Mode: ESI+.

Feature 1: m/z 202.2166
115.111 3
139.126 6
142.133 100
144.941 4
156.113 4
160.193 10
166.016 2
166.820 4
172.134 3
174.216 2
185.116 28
Ion formula probably C12H28NO+. Some main peaks are unassigned, so the spectrum may be mixed. RT = 5000 s

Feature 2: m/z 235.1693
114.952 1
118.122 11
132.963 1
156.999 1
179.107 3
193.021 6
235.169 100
Neutral losses: C4H8 to 179.107. RT = 5208 s

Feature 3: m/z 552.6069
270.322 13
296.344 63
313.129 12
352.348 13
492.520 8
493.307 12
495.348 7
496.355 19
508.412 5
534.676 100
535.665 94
Reads as inorganic or metal-containing ion. RT = 5163 s

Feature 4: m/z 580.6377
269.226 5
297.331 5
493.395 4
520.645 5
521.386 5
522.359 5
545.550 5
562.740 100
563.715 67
Reads as inorganic or metal-containing ion. RT = 4841 s

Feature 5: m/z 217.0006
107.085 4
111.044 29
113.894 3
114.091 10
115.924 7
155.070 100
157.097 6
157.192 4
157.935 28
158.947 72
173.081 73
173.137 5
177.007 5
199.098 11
Unassigned. RT = 4885 s

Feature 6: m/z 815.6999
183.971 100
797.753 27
Ion formula probably C47H96N2O6P+. Some main peaks are unassigned, so the spectrum may be mixed. RT = 5024 s

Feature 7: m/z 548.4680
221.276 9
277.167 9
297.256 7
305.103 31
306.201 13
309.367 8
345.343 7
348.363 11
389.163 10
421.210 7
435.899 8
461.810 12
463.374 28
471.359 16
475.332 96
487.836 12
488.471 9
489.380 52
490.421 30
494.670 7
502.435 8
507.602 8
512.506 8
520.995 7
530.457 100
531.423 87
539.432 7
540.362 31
Ion formula probably C34H62NO4+. RT = 5138 s

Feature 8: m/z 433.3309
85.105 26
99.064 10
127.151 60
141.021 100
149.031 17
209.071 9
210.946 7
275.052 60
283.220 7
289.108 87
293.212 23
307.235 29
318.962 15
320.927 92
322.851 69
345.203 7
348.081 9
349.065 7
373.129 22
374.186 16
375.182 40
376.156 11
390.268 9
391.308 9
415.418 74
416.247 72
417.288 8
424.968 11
Ion formula probably C27H45O4+. Some main peaks are unassigned, so the spectrum may be mixed. RT = 5026 s

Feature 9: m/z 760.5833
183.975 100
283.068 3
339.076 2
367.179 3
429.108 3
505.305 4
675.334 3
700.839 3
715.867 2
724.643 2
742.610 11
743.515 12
Ion formula probably C42H83NO8P+. A better scan would help confirm this. Some main peaks are unassigned, so the spectrum may be mixed. RT = 5089 s

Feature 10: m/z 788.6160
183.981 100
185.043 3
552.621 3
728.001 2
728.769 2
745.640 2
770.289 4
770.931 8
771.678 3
Ion formula probably C44H87NO8P+. RT = 5019 s

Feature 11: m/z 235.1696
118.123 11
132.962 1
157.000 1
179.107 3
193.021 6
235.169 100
Ion formula probably C15H23O2+. A better scan would help confirm this. RT = 4894 s

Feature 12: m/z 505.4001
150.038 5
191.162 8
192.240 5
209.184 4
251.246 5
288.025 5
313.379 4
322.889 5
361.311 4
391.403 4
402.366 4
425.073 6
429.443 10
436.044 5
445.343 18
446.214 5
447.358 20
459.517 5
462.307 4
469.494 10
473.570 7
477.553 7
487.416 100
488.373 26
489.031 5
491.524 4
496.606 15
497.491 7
Ion formula probably C30H53N2O4+. RT = 4875 s

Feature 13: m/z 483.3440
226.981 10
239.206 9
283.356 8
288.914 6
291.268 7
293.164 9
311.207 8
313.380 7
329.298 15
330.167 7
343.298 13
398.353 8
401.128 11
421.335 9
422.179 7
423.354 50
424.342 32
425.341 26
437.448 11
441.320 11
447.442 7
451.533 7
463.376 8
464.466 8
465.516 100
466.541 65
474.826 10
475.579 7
The ion is C29H48NaO4+. This ion alone may not settle the call. RT = 5057 s

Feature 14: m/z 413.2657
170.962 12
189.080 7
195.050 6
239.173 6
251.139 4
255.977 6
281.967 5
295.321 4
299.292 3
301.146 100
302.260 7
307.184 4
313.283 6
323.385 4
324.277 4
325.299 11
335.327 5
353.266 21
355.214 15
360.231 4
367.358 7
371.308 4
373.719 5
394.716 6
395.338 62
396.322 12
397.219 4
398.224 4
Ion formula probably C24H38NaO4+. RT = 4706 s

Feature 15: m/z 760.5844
184.040 100 C11H6NO2+
184.801 3
503.476 2
504.253 3
505.252 4
701.882 4
702.676 3
742.713 10
743.720 6
Ion C42H83NO8P+, likely [M+H]+ of C42H82NO8P; structure open. RT = 4778 s

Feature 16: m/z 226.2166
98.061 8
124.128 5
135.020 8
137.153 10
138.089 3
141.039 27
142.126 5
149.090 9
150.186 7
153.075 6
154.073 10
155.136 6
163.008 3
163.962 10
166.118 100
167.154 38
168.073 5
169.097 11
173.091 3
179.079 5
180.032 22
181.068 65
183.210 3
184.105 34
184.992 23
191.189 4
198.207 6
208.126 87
Ion formula probably C14H28NO+. A better scan would help confirm this. Some main peaks are unassigned, so the spectrum may be mixed. RT = 5041 s

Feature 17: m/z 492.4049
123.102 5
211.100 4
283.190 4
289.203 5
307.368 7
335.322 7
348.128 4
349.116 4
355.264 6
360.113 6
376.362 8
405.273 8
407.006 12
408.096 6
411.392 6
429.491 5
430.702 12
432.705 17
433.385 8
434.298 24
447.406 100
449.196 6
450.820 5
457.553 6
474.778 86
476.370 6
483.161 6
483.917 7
Ion formula probably C30H54NO4+. RT = 4913 s

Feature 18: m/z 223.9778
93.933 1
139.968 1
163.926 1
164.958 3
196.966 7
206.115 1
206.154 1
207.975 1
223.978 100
Reads as inorganic or metal-containing ion. RT = 4858 s

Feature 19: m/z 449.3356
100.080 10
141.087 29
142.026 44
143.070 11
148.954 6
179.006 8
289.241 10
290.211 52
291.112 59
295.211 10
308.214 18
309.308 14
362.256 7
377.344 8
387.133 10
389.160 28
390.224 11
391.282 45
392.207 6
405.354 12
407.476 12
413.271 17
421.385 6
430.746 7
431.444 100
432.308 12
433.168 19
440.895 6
Neutral losses: NH3 to 432.308. By mass alone: 143.070 C7H11O3+. RT = 4814 s

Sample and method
Sample origin: Homo sapiens
MS platform: LTQ Orbitrap Velos
Study design: Primary human lung fibroblasts were infected with recombinant MERS coronavirus (icMERS-CoV) or mock-infected, and cells were collected over a 0 to 48 h time course for lipidomics. The design compares infected with time-matched mock cells, with five replicates per condition.
Treatment: icMERS-CoV infection
Time: 0 h
Method: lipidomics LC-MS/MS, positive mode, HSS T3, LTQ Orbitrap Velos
Material: primary lung fibroblasts
Title: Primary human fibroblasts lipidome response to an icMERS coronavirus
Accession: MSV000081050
